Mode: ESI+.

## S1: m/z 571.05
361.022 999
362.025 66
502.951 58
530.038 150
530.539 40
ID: Reads as inorganic or metal-containing ion. This scan alone may not settle the call. RT 1.7 min.

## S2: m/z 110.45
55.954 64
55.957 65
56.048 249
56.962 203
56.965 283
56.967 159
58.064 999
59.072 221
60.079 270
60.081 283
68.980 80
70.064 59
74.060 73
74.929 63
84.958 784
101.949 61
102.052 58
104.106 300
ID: Reads as inorganic or metal-containing ion. This scan alone may not settle the call. RT 1.7 min.

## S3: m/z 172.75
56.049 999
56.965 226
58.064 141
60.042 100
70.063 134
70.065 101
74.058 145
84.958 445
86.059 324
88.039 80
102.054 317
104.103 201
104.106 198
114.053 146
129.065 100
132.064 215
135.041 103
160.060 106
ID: Reads as inorganic or metal-containing ion. This scan alone may not settle the call. RT 1.7 min.

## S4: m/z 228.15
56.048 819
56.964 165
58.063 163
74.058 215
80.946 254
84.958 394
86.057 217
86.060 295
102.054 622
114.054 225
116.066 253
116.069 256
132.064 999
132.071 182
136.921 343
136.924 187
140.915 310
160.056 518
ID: Reads as inorganic or metal-containing ion. This scan alone may not settle the call. RT 1.7 min.

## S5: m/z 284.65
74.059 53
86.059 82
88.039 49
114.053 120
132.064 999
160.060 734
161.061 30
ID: Reads as inorganic or metal-containing ion. This scan alone may not settle the call. RT 1.7 min.

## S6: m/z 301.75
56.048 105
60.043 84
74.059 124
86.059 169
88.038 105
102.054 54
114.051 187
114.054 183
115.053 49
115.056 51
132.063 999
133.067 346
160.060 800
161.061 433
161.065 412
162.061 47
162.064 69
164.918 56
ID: Reads as inorganic or metal-containing ion. This scan alone may not settle the call. RT 1.7 min.

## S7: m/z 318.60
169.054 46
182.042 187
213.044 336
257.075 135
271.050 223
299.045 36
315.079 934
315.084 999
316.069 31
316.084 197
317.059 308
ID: Reads as inorganic or metal-containing ion. This scan alone may not settle the call. RT 1.7 min.

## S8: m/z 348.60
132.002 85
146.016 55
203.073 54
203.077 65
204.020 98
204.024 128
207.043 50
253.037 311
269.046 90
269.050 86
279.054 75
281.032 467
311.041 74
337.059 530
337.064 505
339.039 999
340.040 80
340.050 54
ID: Reads as inorganic or metal-containing ion. This scan alone may not settle the call. RT 1.7 min.

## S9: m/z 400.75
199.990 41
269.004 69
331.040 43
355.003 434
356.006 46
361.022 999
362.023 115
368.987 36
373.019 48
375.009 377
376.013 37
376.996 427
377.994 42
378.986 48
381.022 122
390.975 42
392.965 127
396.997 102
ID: Reads as inorganic or metal-containing ion. This scan alone may not settle the call. RT 1.8 min.

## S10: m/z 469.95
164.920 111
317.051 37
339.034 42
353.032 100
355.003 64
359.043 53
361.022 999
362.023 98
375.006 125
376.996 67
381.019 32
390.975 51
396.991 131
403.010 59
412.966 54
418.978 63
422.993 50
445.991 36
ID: Reads as inorganic or metal-containing ion. This scan alone may not settle the call. RT 1.8 min.

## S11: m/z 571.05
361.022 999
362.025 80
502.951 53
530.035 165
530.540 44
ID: Reads as inorganic or metal-containing ion. This scan alone may not settle the call. RT 1.8 min.

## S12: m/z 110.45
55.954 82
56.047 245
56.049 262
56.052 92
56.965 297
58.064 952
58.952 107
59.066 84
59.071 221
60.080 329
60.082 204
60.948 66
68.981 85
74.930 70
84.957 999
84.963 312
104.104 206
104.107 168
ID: Reads as inorganic or metal-containing ion. This scan alone may not settle the call. RT 1.8 min.

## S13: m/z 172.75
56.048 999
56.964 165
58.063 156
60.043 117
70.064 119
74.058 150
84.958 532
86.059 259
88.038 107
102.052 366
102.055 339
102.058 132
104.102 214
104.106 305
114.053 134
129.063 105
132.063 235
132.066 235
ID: Reads as inorganic or metal-containing ion. This scan alone may not settle the call. RT 1.8 min.

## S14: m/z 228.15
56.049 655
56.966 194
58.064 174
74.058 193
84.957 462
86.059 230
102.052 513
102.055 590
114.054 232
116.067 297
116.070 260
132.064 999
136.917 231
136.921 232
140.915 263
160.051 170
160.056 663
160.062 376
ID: Reads as inorganic or metal-containing ion. This scan alone may not settle the call. RT 1.8 min.

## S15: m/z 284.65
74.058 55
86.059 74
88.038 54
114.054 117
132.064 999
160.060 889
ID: Reads as inorganic or metal-containing ion. This scan alone may not settle the call. RT 1.8 min.

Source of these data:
Source given for the study: Water
Run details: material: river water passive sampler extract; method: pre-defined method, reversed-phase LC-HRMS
